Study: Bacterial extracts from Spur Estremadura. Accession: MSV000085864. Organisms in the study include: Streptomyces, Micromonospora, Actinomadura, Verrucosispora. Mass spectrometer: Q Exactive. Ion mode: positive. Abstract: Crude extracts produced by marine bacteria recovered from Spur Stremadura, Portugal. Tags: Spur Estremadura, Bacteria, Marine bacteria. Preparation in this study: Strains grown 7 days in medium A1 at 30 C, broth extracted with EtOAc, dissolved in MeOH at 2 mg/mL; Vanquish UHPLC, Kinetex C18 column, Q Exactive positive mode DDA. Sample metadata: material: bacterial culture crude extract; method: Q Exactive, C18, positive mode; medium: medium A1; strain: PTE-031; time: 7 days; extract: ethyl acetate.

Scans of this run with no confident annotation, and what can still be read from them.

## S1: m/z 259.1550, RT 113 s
# S (above 33% of base peak)
112.0872 [C5H10N3+ (loss of C9H9NO)] 195.1129 242.1289 [C14H16N3O+ (loss of NH3)] 259.1555 [C14H19N4O+ (precursor)]
# M (8-33%)
84.0813 [C5H10N+ (loss of C9H9N3O)] 105.0703 [C8H9+ (loss of C6H10N4O)] 106.0737 131.0493 [C9H7O+ (loss of C5H12N4)] 139.0868 [C7H11N2O+ (loss of C7H8N2)] 167.0819 225.1031
# W (below 8%)
83.0611 [C4H7N2+ (loss of C10H12N2O)] 84.0449 [C4H6NO+ (loss of C10H13N3)] 176.0382 194.9412 217.1333 [C13H17N2O+ (loss of CH2N2)] 231.1152
-> Tentative composition C14H19N4O+.
Ranked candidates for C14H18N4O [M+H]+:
- 3-amino-N-[2-(1H-imidazol-5-yl)ethyl]-3-phenylpropanamide, NC(CC(=O)NCCc1cnc[nH]1)c1ccccc1 13%
- 2-amino-N-[2-(1H-imidazol-5-yl)ethyl]-3-phenylpropanamide, NC(Cc1ccccc1)C(=O)NCCc1cnc[nH]1 4%
- not listed 83%

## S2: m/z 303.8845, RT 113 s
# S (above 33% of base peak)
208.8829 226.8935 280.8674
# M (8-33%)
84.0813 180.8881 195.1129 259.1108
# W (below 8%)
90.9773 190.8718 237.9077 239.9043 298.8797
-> Likely inorganic or metal-containing ion.

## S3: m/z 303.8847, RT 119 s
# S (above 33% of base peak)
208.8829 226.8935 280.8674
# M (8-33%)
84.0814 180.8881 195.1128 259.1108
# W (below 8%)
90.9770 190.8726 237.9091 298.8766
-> Likely inorganic or metal-containing ion.

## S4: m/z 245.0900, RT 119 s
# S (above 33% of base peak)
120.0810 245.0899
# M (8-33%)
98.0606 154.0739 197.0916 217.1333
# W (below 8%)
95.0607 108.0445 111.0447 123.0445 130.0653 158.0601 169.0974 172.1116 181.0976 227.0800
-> Small ions: 123.0445 C7H7O2+, 120.0810 C8H10N+, 111.0447 C6H7O2+, 98.0606 C5H8NO+. Commonly read as 120.0810 (phenylalanine immonium), though other structures fit.

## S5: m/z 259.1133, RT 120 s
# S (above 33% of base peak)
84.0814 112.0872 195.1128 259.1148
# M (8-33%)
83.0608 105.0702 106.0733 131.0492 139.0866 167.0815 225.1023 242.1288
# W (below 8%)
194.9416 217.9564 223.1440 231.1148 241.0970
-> Small ions: 105.0702 C8H9+, 84.0814 C5H10N+, 83.0608 C4H7N2+. Commonly read as 84.0814 (lysine or pipecolate immonium), though other structures fit.

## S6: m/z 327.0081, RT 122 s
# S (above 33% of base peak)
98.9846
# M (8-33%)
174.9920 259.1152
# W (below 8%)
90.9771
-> Tentative composition C9H19Cl3O4P+.

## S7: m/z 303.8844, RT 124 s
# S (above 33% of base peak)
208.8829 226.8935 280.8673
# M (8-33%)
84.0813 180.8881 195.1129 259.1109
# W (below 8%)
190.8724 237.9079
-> Likely inorganic or metal-containing ion.

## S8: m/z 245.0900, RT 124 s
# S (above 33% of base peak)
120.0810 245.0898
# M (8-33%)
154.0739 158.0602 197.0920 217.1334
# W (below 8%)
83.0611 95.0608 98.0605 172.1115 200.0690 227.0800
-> Small ions: 120.0810 C8H10N+, 98.0605 C5H8NO+, 95.0608 C5H7N2+, 83.0611 C4H7N2+. Commonly read as 120.0810 (phenylalanine immonium), though other structures fit.

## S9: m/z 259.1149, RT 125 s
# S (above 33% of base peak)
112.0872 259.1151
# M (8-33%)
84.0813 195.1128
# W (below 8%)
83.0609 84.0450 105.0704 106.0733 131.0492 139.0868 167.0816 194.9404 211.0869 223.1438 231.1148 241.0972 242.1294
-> Small ions: 105.0704 C8H9+.

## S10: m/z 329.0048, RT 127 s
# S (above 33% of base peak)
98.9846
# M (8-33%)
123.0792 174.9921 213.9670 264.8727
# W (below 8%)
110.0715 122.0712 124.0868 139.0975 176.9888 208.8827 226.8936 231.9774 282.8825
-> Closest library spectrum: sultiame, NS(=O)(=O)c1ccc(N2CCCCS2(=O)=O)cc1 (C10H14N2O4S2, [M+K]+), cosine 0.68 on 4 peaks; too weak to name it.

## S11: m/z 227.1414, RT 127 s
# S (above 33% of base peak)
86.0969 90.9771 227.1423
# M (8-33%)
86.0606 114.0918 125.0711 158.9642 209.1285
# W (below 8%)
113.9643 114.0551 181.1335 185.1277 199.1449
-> Small ions: 114.0918 C6H12NO+, 86.0969 C5H12N+, 86.0606 C4H8NO+. Commonly read as 86.0969 (leucine or isoleucine immonium), though other structures fit.

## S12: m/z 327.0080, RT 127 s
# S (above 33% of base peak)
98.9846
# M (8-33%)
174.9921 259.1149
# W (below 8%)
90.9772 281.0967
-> Tentative composition C9H19Cl3O4P+.

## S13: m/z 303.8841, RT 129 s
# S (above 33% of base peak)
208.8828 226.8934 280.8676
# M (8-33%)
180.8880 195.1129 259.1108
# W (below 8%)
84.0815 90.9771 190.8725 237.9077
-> Likely inorganic or metal-containing ion.

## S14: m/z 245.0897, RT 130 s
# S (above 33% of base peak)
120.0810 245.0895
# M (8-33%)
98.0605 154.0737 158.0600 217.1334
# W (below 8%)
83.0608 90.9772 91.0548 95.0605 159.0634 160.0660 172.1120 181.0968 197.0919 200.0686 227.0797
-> Small ions: 120.0810 C8H10N+, 98.0605 C5H8NO+, 95.0605 C5H7N2+, 83.0608 C4H7N2+. Commonly read as 120.0810 (phenylalanine immonium), though other structures fit.

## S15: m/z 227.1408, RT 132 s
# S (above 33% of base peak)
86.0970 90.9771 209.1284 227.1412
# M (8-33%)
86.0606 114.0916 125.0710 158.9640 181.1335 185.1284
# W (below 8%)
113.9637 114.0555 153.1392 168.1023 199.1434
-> Small ions: 114.0555 C5H8NO2+, 86.0970 C5H12N+, 86.0606 C4H8NO+. Commonly read as 86.0970 (leucine or isoleucine immonium), though other structures fit.

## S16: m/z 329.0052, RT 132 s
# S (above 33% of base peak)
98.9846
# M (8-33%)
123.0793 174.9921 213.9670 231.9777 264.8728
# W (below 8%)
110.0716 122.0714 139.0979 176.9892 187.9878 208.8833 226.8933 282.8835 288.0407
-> Tentative composition C9H19Cl3O4P+. The selected precursor is its M+2 isotope peak.

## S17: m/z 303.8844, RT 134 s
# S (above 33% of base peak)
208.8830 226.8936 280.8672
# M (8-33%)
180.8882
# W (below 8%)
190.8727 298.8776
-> Likely inorganic or metal-containing ion.

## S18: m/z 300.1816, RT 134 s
# S (above 33% of base peak)
153.1135 [C7H13N4+ (loss of C9H9NO)] 241.1448 [C14H17N4+ (loss of C2H5NO)] 259.1151 300.1818 [C16H22N5O+ (precursor)]
# M (8-33%)
106.0655 [C7H8N+ (loss of C9H14N4O)] 258.1597 [C15H20N3O+ (loss of CH2N2)] 283.1551 [C16H19N4O+ (loss of NH3)]
# W (below 8%)
112.0762 [C6H10NO+ (loss of C10H12N4)] 148.0759 [C9H10NO+ (loss of C7H12N4)] 182.0965 [C13H12N+ (loss of C3H10N4O)] 224.1179 [C14H14N3+ (loss of C2H8N2O)]
-> Tentative composition C16H22N5O+. Another ion of the same compound would help confirm this.

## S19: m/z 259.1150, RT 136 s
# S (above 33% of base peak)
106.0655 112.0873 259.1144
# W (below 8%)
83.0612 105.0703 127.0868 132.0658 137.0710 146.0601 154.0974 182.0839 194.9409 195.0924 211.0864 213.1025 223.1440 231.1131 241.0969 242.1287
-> Tentative composition C10H20NaO6+. Another ion of the same compound would help confirm this.
